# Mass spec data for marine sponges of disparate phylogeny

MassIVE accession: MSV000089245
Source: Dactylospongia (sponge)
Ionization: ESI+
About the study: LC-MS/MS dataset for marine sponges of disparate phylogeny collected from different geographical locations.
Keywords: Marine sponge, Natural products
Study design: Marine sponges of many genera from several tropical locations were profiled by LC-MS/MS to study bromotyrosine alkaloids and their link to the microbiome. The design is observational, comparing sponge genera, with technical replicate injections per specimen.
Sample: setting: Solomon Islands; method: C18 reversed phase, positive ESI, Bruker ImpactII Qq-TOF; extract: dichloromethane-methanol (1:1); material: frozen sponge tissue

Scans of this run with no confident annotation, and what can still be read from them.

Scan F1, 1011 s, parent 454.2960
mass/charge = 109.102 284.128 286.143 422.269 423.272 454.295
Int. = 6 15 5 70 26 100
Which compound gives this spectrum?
Likely formula C28H39NO4 ([M+H]+, ion C28H40NO4+). Confidence 0.80.
Peak formulas, by exact mass: 454.295 = C28H40NO4+ (precursor) | 422.269 = C27H36NO3+ (loss of CH4O) | 286.143 = C17H20NO3+ (loss of C11H20O) | 284.128 = C17H18NO3+ (loss of C11H22O) | 109.102 = C8H13+

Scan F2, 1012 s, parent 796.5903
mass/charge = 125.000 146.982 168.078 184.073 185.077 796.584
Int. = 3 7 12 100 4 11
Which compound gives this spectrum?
Tentative composition C45H83NO8P+.
Peak formulas, by exact mass: 796.584 = C45H83NO8P+ (precursor) | 184.073 = C5H15NO4P+ | 168.078 = C5H15NO3P+

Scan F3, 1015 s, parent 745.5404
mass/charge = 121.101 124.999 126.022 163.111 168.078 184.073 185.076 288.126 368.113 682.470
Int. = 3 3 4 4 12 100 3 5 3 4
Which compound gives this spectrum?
Ranked ion formulas (unconfirmed): C40H79N2O6P2+ (100% of fragment height).

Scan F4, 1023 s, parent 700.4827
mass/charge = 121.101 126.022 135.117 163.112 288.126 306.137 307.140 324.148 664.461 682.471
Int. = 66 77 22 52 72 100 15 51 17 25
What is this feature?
Tentatively CCCCCCCCCCCCCCCCC=CCCC#CCCC(=O)OC(C)CC(O)CCCC(C)(O)CC(=O)NCCS(=O)(=O)O or a related isomer (C38H69NO8S, [M+H]+). Likely class: Fatty Acyls. Confidence 0.52.
Peak formulas, by exact mass: 682.471 = C38H68NO7S+ (loss of H2O) | 664.461 = C38H66NO6S+ (loss of 2 H2O) | 324.148 = C13H26NO6S+ | 306.137 = C13H24NO5S+ | 288.126 = C13H22NO4S+ | 163.112 = C11H15O+ | 126.022 = C2H8NO3S+
Ranked candidates for C38H69NO8S [M+H]+: CCCCCCCCCCCCCCCCC=CCCC#CCCC(=O)OC(C)CC(O)CCCC(C)(O)CC(=O)NCCS(=O)(=O)O: 0.49 | other: 0.51

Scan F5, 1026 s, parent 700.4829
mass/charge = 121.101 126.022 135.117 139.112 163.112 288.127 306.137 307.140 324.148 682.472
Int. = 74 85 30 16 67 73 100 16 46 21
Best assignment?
Tentatively CCCCCCCCCCCCCCCCC=CCCC#CCCC(=O)OC(C)CC(O)CCCC(C)(O)CC(=O)NCCS(=O)(=O)O or a related isomer (C38H69NO8S, [M+H]+). Likely class: Fatty Acyls. Confidence 0.52.
Peak formulas, by exact mass: 682.472 = C38H68NO7S+ (loss of H2O) | 324.148 = C13H26NO6S+ | 306.137 = C13H24NO5S+ | 288.127 = C13H22NO4S+ | 163.112 = C11H15O+ | 139.112 = C9H15O+ | 126.022 = C2H8NO3S+
Ranked candidates for C38H69NO8S [M+H]+: CCCCCCCCCCCCCCCCC=CCCC#CCCC(=O)OC(C)CC(O)CCCC(C)(O)CC(=O)NCCS(=O)(=O)O: 0.49 | other: 0.51

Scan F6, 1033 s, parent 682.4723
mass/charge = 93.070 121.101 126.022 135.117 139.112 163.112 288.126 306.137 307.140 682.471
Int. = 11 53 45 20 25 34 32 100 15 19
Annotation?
Tentative composition C38H68NO7S+. Confidence 0.68.
Peak formulas, by exact mass: 682.471 = C38H68NO7S+ (precursor) | 306.137 = C13H24NO5S+ | 288.126 = C13H22NO4S+ | 163.112 = C11H15O+ | 139.112 = C9H15O+ | 126.022 = C2H8NO3S+ | 93.070 = C7H9+

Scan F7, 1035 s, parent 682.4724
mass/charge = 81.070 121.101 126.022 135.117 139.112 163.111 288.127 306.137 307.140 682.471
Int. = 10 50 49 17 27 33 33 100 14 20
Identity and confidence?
Tentative composition C38H68NO7S+. Confidence 0.68.
Peak formulas, by exact mass: 682.471 = C38H68NO7S+ (precursor) | 306.137 = C13H24NO5S+ | 288.127 = C13H22NO4S+ | 163.111 = C11H15O+ | 139.112 = C9H15O+ | 126.022 = C2H8NO3S+ | 81.070 = C6H9+

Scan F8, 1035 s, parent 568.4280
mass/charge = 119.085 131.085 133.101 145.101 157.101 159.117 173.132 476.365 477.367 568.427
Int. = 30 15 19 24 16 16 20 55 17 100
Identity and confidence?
Fragments with one fitting formula: 173.132 C13H17+, 159.117 C12H15+, 157.101 C12H13+, 145.101 C11H13+, 133.101 C10H13+, 131.085 C10H11+, 119.085 C9H11+. Ranked ion formulas (unconfirmed): C36H59NO2P+ (100% of fragment height).

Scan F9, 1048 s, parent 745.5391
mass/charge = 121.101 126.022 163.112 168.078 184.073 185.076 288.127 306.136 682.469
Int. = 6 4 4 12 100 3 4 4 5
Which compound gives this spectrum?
Ranked ion formulas (unconfirmed): C40H79N2O6P2+ (100% of fragment height).

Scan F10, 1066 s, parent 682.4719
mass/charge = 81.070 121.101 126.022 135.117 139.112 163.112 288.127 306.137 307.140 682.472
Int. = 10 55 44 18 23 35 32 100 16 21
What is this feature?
Tentative composition C38H68NO7S+. Confidence 0.68.
Peak formulas, by exact mass: 682.472 = C38H68NO7S+ (precursor) | 306.137 = C13H24NO5S+ | 288.127 = C13H22NO4S+ | 163.112 = C11H15O+ | 139.112 = C9H15O+ | 126.022 = C2H8NO3S+ | 81.070 = C6H9+

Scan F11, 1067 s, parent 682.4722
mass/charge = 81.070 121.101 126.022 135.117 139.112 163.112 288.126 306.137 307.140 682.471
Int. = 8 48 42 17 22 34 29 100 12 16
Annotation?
Tentative composition C38H68NO7S+. Confidence 0.68.
Peak formulas, by exact mass: 682.471 = C38H68NO7S+ (precursor) | 306.137 = C13H24NO5S+ | 288.126 = C13H22NO4S+ | 163.112 = C11H15O+ | 139.112 = C9H15O+ | 126.022 = C2H8NO3S+ | 81.070 = C6H9+

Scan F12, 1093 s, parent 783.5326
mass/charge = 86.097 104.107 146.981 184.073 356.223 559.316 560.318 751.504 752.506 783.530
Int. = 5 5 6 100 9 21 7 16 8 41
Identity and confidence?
Tentatively the lipid PC 34:6;O (C42H72NO9P, [M+NH4]+). This scan alone may not settle the call. Confidence 0.63.
Peak formulas, by exact mass: 783.530 = C42H76N2O9P+ (precursor) | 751.504 = C41H72N2O8P+ (loss of CH4O) | 559.316 = C27H48N2O8P+ | 356.223 = C22H30NO3+ | 184.073 = C5H15NO4P+ | 104.107 = C5H14NO+ | 86.097 = C5H12N+

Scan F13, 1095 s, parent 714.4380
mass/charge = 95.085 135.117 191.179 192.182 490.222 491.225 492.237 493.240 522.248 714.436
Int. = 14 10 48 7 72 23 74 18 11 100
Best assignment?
Fragments with one fitting formula: 95.085 C7H11+.

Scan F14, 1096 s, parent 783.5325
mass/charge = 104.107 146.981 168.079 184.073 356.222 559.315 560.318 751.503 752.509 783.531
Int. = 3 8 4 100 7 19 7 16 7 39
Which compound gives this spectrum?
Tentatively the lipid PC 34:6;O (C42H72NO9P, [M+NH4]+). This scan alone may not settle the call. Confidence 0.62.
Peak formulas, by exact mass: 783.531 = C42H76N2O9P+ (precursor) | 751.503 = C41H72N2O8P+ (loss of CH4O) | 559.315 = C27H48N2O8P+ | 184.073 = C5H15NO4P+

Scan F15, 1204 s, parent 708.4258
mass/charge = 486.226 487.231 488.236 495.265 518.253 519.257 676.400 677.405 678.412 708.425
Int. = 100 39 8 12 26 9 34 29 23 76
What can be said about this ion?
Mass differences fit CH2O to 678.412, CH4O to 676.400. Ranked ion formulas (unconfirmed): C45H58NO6+ (92% of fragment height).
